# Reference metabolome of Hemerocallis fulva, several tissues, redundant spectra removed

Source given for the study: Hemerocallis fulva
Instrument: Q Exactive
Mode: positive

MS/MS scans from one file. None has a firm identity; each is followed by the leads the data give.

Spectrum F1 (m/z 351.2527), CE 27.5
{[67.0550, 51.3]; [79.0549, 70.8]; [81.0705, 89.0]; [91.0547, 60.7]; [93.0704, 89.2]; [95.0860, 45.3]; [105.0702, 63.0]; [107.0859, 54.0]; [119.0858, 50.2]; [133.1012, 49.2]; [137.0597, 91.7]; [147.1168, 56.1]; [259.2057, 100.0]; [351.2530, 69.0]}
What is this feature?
C21H35O4+; most likely C21H34O4 as [M+H]+. No structure assigned.
Peak assignments: 351.2530 = C21H35O4+ precursor; 259.2057 = C18H27O+ loss of C3H8O3; 147.1168 = C11H15+; 137.0597 = C8H9O2+; 133.1012 = C10H13+; 119.0858 = C9H11+; 107.0859 = C8H11+; 105.0702 = C8H9+; 95.0860 = C7H11+; 93.0704 = C7H9+; 91.0547 = C7H7+; 81.0705 = C6H9+; 79.0549 = C6H7+; 67.0550 = C5H7+

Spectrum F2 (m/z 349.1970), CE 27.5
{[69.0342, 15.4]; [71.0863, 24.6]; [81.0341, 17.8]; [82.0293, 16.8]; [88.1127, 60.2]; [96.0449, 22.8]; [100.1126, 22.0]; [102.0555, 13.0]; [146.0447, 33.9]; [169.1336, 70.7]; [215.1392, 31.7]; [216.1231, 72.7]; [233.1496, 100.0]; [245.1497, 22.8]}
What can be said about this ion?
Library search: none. Ranked ion formulas (unconfirmed): C15H29N2O7+ 0.89. If right, neutral C15H28N2O7, [M+H]+. If C15H29N2O7+: main product ions: 245.1497 C11H21N2O4+, 233.1496 C10H21N2O4+, 216.1231 C10H18NO4+, 215.1392 C10H19N2O3+, 169.1336 C9H17N2O+, 146.0447 C5H8NO4+, 102.0555 C4H8NO2+, 100.1126 C6H14N+, 96.0449 C5H6NO+, 88.1127 C5H14N+, 82.0293 C4H4NO+, 81.0341 C5H5O+, 71.0863 C5H11+, 69.0342 C4H5O+. Precursor loses C6H12O6 to 169.1336.

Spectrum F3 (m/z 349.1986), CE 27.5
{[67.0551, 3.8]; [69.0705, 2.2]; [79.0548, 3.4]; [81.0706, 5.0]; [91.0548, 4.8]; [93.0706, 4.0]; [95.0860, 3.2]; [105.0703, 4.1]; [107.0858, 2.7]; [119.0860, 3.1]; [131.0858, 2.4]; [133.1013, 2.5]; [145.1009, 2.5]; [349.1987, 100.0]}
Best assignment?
C18H30NaO5+; most likely C18H30O5 as [M+Na]+. No structure assigned.
Peak assignments: 349.1987 = C18H30NaO5+ precursor; 145.1009 = C11H13+; 133.1013 = C10H13+; 131.0858 = C10H11+; 119.0860 = C9H11+; 107.0858 = C8H11+; 105.0703 = C8H9+; 95.0860 = C7H11+; 93.0706 = C7H9+; 91.0548 = C7H7+; 81.0706 = C6H9+; 79.0548 = C6H7+; 69.0705 = C5H9+; 67.0551 = C5H7+

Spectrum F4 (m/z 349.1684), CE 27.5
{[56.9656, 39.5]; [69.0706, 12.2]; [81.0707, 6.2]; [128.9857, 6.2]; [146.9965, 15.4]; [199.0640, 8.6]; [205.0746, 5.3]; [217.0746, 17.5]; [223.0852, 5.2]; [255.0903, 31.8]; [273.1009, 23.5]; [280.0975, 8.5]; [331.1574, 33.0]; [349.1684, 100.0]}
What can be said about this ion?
Likely calcium adduct ion: CaC18H29O4+.

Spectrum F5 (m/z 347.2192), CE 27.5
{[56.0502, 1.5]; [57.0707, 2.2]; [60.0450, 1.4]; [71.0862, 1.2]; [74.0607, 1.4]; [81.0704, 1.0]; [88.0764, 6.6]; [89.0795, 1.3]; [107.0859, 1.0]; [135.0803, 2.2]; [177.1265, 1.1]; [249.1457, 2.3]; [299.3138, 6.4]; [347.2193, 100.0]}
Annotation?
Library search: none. No formula scored well. Low-mass fragments fit 135.0803 C9H11O+, 107.0859 C8H11+, 81.0704 C6H9+.

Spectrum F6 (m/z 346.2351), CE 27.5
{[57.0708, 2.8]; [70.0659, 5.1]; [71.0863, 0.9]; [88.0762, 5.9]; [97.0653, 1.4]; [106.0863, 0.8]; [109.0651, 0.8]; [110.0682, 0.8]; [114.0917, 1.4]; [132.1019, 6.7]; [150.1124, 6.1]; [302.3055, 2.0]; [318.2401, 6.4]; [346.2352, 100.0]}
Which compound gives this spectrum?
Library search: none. No formula scored well. Precursor loses CO to 318.2401. Low-mass fragments fit 150.1124 C6H16NO3+, 132.1019 C6H14NO2+, 114.0917 C6H12NO+, 109.0651 C7H9O+, 106.0863 C4H12NO2+, 97.0653 C6H9O+, 88.0762 C4H10NO+.

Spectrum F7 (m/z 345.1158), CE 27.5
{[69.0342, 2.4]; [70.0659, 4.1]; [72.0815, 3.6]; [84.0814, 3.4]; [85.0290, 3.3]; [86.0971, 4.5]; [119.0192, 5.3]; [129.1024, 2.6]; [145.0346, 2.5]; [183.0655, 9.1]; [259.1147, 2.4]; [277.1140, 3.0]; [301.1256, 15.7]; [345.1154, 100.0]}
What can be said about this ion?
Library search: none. No formula scored well. Precursor loses CO2 to 301.1256, C3H2O3 to 259.1147. Low-mass fragments fit 129.1024 C6H13N2O+, 85.0290 C4H5O2+.

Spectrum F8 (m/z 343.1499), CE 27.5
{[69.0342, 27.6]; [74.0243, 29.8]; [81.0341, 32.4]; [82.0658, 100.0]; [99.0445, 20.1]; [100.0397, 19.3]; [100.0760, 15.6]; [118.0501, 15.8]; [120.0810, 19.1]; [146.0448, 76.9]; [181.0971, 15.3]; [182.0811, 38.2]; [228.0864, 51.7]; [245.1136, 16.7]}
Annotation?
Ion formula probably C15H23N2O7+.
Peak assignments: 245.1136 = C10H17N2O5+ loss of C5H6O2; 228.0864 = C10H14NO5+; 182.0811 = C9H12NO3+; 181.0971 = C9H13N2O2+; 146.0448 = C5H8NO4+; 120.0810 = C8H10N+; 118.0501 = C4H8NO3+; 100.0760 = C5H10NO+; 100.0397 = C4H6NO2+; 99.0445 = C5H7O2+; 82.0658 = C5H8N+; 81.0341 = C5H5O+; 74.0243 = C2H4NO2+; 69.0342 = C4H5O+

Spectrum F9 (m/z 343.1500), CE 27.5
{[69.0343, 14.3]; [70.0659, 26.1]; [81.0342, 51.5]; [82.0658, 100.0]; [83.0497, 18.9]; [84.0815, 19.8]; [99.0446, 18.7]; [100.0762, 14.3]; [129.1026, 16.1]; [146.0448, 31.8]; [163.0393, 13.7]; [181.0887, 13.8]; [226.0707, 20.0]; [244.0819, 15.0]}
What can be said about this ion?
Ion formula probably C15H23N2O7+. The call may need more than this one scan.
Peak assignments: 244.0819 = C10H14NO6+ loss of C5H9NO; 226.0707 = C10H12NO5+; 181.0887 = C13H11N+•; 163.0393 = C9H7O3+; 146.0448 = C5H8NO4+; 129.1026 = C6H13N2O+; 100.0762 = C5H10NO+; 99.0446 = C5H7O2+; 84.0815 = C5H10N+; 83.0497 = C5H7O+; 82.0658 = C5H8N+; 81.0342 = C5H5O+; 70.0659 = C4H8N+; 69.0343 = C4H5O+

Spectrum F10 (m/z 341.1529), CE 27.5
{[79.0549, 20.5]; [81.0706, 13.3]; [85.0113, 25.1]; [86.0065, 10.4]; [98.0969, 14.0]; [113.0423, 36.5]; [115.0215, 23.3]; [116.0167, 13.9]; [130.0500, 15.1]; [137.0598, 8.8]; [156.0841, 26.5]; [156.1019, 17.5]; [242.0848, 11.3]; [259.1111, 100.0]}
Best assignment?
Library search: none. Ranked ion formulas (unconfirmed): C16H25N2O4S+ 0.37. Low-mass fragments fit 156.1019 C8H14NO2+, 137.0598 C8H9O2+, 130.0500 C5H8NO3+, 98.0969 C6H12N+.

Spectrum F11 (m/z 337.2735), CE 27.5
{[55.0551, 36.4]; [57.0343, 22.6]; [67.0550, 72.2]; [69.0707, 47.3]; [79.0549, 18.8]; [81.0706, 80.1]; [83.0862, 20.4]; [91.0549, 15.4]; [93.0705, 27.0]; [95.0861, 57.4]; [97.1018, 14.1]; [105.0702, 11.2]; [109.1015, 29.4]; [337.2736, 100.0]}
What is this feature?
Likely the lipid MG 18:2 (C21H38O4, [M+H-H2O]+).
Peak assignments: 337.2736 = C21H37O3+ precursor; 109.1015 = C8H13+; 105.0702 = C8H9+; 97.1018 = C7H13+; 95.0861 = C7H11+; 93.0705 = C7H9+; 91.0549 = C7H7+; 83.0862 = C6H11+; 81.0706 = C6H9+; 79.0549 = C6H7+; 69.0707 = C5H9+; 67.0550 = C5H7+; 57.0343 = C3H5O+; 55.0551 = C4H7+

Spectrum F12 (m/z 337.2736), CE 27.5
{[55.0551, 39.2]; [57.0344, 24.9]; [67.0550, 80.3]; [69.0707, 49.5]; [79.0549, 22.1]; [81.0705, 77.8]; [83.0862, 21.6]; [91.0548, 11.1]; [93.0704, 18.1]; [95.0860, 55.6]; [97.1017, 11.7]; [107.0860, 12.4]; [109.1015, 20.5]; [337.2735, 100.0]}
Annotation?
Likely the lipid MG 18:2 (C21H38O4, [M+H-H2O]+).
Peak assignments: 337.2735 = C21H37O3+ precursor; 109.1015 = C8H13+; 107.0860 = C8H11+; 97.1017 = C7H13+; 95.0860 = C7H11+; 93.0704 = C7H9+; 91.0548 = C7H7+; 83.0862 = C6H11+; 81.0705 = C6H9+; 79.0549 = C6H7+; 69.0707 = C5H9+; 67.0550 = C5H7+; 57.0344 = C3H5O+; 55.0551 = C4H7+

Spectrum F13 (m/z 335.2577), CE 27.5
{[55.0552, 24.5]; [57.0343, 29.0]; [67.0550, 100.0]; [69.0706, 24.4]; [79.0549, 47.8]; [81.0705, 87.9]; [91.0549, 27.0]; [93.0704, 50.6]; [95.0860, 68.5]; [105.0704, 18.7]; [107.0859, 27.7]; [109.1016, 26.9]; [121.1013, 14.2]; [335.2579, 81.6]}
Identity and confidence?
Tentatively the lipid MG 18:3 (C21H36O4, [M+H-H2O]+).
Peak assignments: 335.2579 = C21H35O3+ precursor; 121.1013 = C9H13+; 109.1016 = C8H13+; 107.0859 = C8H11+; 105.0704 = C8H9+; 95.0860 = C7H11+; 93.0704 = C7H9+; 91.0549 = C7H7+; 81.0705 = C6H9+; 79.0549 = C6H7+; 69.0706 = C5H9+; 67.0550 = C5H7+; 57.0343 = C3H5O+; 55.0552 = C4H7+

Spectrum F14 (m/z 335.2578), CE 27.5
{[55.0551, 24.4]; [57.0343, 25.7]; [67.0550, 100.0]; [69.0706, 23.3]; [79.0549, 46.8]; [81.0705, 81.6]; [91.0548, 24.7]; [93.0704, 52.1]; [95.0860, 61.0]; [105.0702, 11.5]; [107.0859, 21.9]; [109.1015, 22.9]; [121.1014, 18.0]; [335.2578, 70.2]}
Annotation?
Tentatively the lipid MG 18:3 (C21H36O4, [M+H-H2O]+).
Peak assignments: 335.2578 = C21H35O3+ precursor; 121.1014 = C9H13+; 109.1015 = C8H13+; 107.0859 = C8H11+; 105.0702 = C8H9+; 95.0860 = C7H11+; 93.0704 = C7H9+; 91.0548 = C7H7+; 81.0705 = C6H9+; 79.0549 = C6H7+; 69.0706 = C5H9+; 67.0550 = C5H7+; 57.0343 = C3H5O+; 55.0551 = C4H7+

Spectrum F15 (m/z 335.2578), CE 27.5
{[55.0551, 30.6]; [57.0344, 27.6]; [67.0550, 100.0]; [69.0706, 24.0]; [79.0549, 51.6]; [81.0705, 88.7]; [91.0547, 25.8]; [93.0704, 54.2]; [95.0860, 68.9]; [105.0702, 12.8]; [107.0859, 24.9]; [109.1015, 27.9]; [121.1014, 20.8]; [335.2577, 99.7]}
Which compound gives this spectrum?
Tentatively the lipid MG 18:3 (C21H36O4, [M+H-H2O]+).
Peak assignments: 335.2577 = C21H35O3+ precursor; 121.1014 = C9H13+; 109.1015 = C8H13+; 107.0859 = C8H11+; 105.0702 = C8H9+; 95.0860 = C7H11+; 93.0704 = C7H9+; 91.0547 = C7H7+; 81.0705 = C6H9+; 79.0549 = C6H7+; 69.0706 = C5H9+; 67.0550 = C5H7+; 57.0344 = C3H5O+; 55.0551 = C4H7+

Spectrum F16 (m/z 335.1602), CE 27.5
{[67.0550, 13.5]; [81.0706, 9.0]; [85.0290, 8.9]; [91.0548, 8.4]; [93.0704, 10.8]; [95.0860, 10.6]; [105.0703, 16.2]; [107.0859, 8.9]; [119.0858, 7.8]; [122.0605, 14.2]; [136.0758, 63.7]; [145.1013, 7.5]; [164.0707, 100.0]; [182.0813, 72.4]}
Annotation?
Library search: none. Ranked ion formulas (unconfirmed): C17H23N2O5+ 0.53. If right, neutral C17H22N2O5, [M+H]+. If C17H23N2O5+: assigned ions: 182.0813 C9H12NO3+, 164.0707 C9H10NO2+, 145.1013 C11H13+, 136.0758 C8H10NO+, 122.0605 C7H8NO+, 119.0858 C9H11+, 107.0859 C8H11+, 105.0703 C8H9+, 95.0860 C7H11+, 93.0704 C7H9+, 91.0548 C7H7+, 85.0290 C4H5O2+, 81.0706 C6H9+, 67.0550 C5H7+.

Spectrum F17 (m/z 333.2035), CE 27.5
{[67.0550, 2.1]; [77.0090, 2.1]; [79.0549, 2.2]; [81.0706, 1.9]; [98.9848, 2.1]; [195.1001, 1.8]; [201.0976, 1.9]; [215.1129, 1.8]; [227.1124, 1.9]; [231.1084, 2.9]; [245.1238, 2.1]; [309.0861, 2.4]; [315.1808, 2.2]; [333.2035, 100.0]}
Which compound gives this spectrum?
Ion formula probably C18H30NaO4+. The call may need more than this one scan.

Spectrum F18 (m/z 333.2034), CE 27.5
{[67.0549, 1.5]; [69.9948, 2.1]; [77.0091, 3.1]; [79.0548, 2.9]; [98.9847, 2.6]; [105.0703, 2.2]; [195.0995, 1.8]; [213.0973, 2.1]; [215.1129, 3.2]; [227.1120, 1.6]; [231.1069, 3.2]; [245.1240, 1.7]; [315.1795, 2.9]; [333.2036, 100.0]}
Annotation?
Ion formula probably C18H30NaO4+. The call may need more than this one scan.

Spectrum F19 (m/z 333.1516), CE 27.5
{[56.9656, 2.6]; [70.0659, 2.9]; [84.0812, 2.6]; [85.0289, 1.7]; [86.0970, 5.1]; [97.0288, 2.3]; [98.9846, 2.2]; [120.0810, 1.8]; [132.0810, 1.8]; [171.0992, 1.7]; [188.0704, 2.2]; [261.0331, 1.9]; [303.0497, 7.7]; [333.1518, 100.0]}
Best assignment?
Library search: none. No formula scored well. Precursor loses C6H10O5 to 171.0992. Low-mass fragments fit 132.0810 C9H10N+, 120.0810 C8H10N+, 97.0288 C5H5O2+, 85.0289 C4H5O2+, 84.0812 C5H10N+. Commonly read as 120.0810 (phenylalanine immonium), 84.0812 (lysine or pipecolate immonium), though other structures fit.

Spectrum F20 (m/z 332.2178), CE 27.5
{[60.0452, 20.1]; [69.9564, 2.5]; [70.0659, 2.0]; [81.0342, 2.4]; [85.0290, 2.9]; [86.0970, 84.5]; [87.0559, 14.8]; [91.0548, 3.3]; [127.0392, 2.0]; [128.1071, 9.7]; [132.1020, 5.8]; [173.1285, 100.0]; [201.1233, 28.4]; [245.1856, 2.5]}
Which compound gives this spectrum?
Tentatively Ser-Ile-Leu, CCC(C)C(NC(=O)C(N)CO)C(=O)NC(CC(C)C)C(=O)O or a related isomer (C15H29N3O5, [M+H]+).
Ranked candidates for C15H29N3O5 [M+H]+: Ser-Ile-Ile, CCC(C)C(NC(=O)C(NC(=O)C(N)CO)C(C)CC)C(=O)O: 0.16; Ser-Ile-Leu, CCC(C)C(NC(=O)C(N)CO)C(=O)NC(CC(C)C)C(=O)O: 0.10; Ser-Leu-Leu, CC(C)CC(NC(=O)C(CC(C)C)NC(=O)C(N)CO)C(=O)O: 0.04; Ser-Leu-Ile, CCC(C)C(NC(=O)C(CC(C)C)NC(=O)C(N)CO)C(=O)O: 0.04; something else: 0.66
Peak assignments: 201.1233 = C9H17N2O3+; 173.1285 = C8H17N2O2+; 132.1020 = C6H14NO2+; 128.1071 = C7H14NO+; 87.0559 = C3H7N2O+; 86.0970 = C5H12N+; 60.0452 = C2H6NO+

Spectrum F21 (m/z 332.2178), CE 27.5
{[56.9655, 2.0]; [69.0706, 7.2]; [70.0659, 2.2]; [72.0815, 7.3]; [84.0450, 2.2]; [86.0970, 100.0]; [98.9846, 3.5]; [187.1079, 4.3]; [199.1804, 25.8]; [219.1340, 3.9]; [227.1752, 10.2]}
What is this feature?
C15H30N3O5+; most likely C15H29N3O5 as [M+H]+. No structure assigned.
Ranked candidates for C15H29N3O5 [M+H]+: Ile-Ile-Ser, CCC(C)C(N)C(=O)NC(C(=O)NC(CO)C(=O)O)C(C)CC: 0.09; Ile-Leu-Ser, CCC(C)C(N)C(=O)NC(CC(C)C)C(=O)NC(CO)C(=O)O: 0.08; Leu-Ile-Ser, CCC(C)C(NC(=O)C(N)CC(C)C)C(=O)NC(CO)C(=O)O: 0.07; Leu-Leu-Ser, CC(C)CC(N)C(=O)NC(CC(C)C)C(=O)NC(CO)C(=O)O: 0.05; something else: 0.71
Peak assignments: 227.1752 = C12H23N2O2+; 199.1804 = C11H23N2O+; 187.1079 = C8H15N2O3+; 86.0970 = C5H12N+; 72.0815 = C4H10N+; 69.0706 = C5H9+

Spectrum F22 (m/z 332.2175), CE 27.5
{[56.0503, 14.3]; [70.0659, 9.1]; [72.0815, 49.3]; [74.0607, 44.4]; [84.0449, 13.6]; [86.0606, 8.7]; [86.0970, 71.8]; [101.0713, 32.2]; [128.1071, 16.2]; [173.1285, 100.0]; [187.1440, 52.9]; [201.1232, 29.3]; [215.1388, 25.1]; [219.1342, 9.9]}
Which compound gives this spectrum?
C15H30N3O5+; most likely C15H29N3O5 as [M+H]+. No structure assigned.
Ranked candidates for C15H29N3O5 [M+H]+: Thr-Val-Leu, CC(C)CC(NC(=O)C(NC(=O)C(N)C(C)O)C(C)C)C(=O)O: 0.20; Thr-Val-Ile, CCC(C)C(NC(=O)C(NC(=O)C(N)C(C)O)C(C)C)C(=O)O: 0.14; something else: 0.66
Peak assignments: 219.1342 = C9H19N2O4+; 215.1388 = C10H19N2O3+; 201.1232 = C9H17N2O3+; 187.1440 = C9H19N2O2+; 173.1285 = C8H17N2O2+; 128.1071 = C7H14NO+; 101.0713 = C4H9N2O+; 86.0970 = C5H12N+; 86.0606 = C4H8NO+; 84.0449 = C4H6NO+; 74.0607 = C3H8NO+; 72.0815 = C4H10N+; 70.0659 = C4H8N+; 56.0503 = C3H6N+

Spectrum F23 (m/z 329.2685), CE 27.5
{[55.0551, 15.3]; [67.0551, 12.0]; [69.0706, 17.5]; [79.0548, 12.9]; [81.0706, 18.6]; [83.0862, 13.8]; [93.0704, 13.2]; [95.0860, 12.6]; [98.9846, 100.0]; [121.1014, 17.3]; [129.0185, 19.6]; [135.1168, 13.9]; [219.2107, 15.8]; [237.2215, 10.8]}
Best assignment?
Composition C19H37O4+; not identified further.
Peak assignments: 237.2215 = C16H29O+ loss of C3H8O3; 219.2107 = C16H27+; 135.1168 = C10H15+; 121.1014 = C9H13+; 95.0860 = C7H11+; 93.0704 = C7H9+; 83.0862 = C6H11+; 81.0706 = C6H9+; 79.0548 = C6H7+; 69.0706 = C5H9+; 67.0551 = C5H7+; 55.0551 = C4H7+

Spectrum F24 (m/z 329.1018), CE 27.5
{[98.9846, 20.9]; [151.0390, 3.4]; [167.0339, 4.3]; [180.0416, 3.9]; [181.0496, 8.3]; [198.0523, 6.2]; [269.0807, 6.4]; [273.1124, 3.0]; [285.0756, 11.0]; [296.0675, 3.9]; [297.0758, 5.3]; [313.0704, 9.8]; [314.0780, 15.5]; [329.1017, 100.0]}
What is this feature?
Composition C18H17O6+; not identified further.
Peak assignments: 329.1017 = C18H17O6+ precursor; 314.0780 = C17H14O6+•; 313.0704 = C17H13O6+ loss of CH4; 297.0758 = C17H13O5+ loss of CH4O; 296.0675 = C17H12O5+•; 285.0756 = C16H13O5+ loss of C2H4O; 273.1124 = C16H17O4+ loss of C2O2; 269.0807 = C16H13O4+ loss of C2H4O2; 198.0523 = C9H10O5+•; 181.0496 = C9H9O4+; 180.0416 = C9H8O4+•; 167.0339 = C8H7O4+; 151.0390 = C8H7O3+

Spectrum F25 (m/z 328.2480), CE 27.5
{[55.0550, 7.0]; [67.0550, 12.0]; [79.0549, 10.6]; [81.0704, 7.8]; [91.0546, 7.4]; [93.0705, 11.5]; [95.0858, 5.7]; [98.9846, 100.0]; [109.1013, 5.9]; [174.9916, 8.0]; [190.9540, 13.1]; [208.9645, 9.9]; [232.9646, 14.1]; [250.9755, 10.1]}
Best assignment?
C18H34NO4+; most likely C18H30O4 as [M+NH4]+. No structure assigned. Much of the strong signal is not assigned to this ion.

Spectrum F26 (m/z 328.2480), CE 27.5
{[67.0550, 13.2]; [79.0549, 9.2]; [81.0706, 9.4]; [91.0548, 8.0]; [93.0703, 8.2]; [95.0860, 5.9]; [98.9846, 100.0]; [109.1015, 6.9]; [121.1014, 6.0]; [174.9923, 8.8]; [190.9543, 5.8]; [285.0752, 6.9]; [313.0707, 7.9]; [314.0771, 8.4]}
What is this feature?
C18H34NO4+; most likely C18H30O4 as [M+NH4]+. No structure assigned. Much of the strong signal is not assigned to this ion.

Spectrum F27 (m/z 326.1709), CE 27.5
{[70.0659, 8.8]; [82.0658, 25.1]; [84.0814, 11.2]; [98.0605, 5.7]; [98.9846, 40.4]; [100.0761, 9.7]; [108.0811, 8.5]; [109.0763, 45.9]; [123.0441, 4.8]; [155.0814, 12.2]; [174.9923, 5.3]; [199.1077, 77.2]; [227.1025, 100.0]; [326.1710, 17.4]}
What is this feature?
C15H24N3O5+; most likely C15H23N3O5 as [M+H]+. No structure assigned.
Peak assignments: 326.1710 = C15H24N3O5+ precursor; 227.1025 = C10H15N2O4+ loss of C5H9NO; 199.1077 = C9H15N2O3+; 155.0814 = C7H11N2O2+; 123.0441 = C7H7O2+; 109.0763 = C6H9N2+; 108.0811 = C7H10N+; 100.0761 = C5H10NO+; 98.0605 = C5H8NO+; 84.0814 = C5H10N+; 82.0658 = C5H8N+; 70.0659 = C4H8N+

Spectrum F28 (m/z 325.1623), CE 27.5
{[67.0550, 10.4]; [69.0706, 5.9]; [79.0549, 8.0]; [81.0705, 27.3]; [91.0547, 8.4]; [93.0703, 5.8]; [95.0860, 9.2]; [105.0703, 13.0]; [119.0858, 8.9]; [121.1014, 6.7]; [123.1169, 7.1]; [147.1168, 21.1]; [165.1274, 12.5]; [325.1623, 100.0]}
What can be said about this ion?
Ion formula probably C15H26NaO6+. The call may need more than this one scan.
Peak assignments: 325.1623 = C15H26NaO6+ precursor; 165.1274 = C11H17O+; 147.1168 = C11H15+; 123.1169 = C9H15+; 121.1014 = C9H13+; 119.0858 = C9H11+; 105.0703 = C8H9+; 95.0860 = C7H11+; 93.0703 = C7H9+; 91.0547 = C7H7+; 81.0705 = C6H9+; 79.0549 = C6H7+; 69.0706 = C5H9+; 67.0550 = C5H7+

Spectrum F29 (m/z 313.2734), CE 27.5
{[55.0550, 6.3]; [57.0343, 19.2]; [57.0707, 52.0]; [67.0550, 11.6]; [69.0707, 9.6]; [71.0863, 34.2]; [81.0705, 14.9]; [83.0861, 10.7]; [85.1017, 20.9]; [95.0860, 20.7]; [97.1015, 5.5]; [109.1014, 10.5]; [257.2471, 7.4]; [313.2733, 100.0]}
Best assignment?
Likely the lipid MG 16:0 (C19H38O4, [M+H-H2O]+).
Peak assignments: 313.2733 = C19H37O3+ precursor; 257.2471 = C16H33O2+ loss of C3H4O; 109.1014 = C8H13+; 97.1015 = C7H13+; 95.0860 = C7H11+; 85.1017 = C6H13+; 83.0861 = C6H11+; 81.0705 = C6H9+; 71.0863 = C5H11+; 69.0707 = C5H9+; 67.0550 = C5H7+; 57.0707 = C4H9+; 57.0343 = C3H5O+; 55.0550 = C4H7+
